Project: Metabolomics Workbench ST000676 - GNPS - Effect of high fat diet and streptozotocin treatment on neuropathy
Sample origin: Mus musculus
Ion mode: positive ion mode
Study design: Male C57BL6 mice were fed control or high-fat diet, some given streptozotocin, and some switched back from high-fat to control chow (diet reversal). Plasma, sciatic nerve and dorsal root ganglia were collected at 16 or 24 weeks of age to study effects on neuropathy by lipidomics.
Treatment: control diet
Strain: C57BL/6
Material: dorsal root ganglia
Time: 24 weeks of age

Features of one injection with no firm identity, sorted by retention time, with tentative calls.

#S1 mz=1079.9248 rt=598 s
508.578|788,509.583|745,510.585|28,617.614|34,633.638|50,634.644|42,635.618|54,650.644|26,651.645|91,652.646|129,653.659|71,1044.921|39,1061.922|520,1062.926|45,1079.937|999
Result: Ion formula probably C65H124NO10+. The selected precursor is its M+1 isotope peak.

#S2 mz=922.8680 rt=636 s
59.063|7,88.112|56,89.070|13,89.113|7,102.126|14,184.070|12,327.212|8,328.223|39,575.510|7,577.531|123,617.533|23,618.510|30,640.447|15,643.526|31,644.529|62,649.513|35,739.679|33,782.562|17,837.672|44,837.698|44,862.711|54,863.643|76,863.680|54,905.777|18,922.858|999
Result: Ion formula probably C58H114NO6+. The selected precursor is its M+2 isotope peak.

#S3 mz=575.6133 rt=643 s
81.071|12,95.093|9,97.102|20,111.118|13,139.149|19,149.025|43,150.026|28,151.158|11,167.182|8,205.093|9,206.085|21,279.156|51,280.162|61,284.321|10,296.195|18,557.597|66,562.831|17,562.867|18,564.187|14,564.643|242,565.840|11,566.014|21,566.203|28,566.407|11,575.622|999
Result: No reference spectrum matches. No confident formula. By mass alone: 139.149 C10H19+, 97.102 C7H13+.

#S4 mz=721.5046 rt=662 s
243.213|28,369.351|707 = C27H45+,370.355|808,397.271|33,580.537|47,592.676|105,606.551|235 = C41H70N2O+•,661.591|37,704.736|28,721.494|999
Result: Ion formula probably C44H70N2O4P+. Another ion of the same compound would help confirm this.

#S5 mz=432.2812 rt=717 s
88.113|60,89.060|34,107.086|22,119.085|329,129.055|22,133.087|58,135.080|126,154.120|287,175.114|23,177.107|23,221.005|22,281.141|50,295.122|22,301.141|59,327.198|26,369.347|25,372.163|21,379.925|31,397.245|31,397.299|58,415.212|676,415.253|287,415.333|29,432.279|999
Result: Ion formula probably C18H42NO10+. This spectrum alone may not be enough to confirm it.
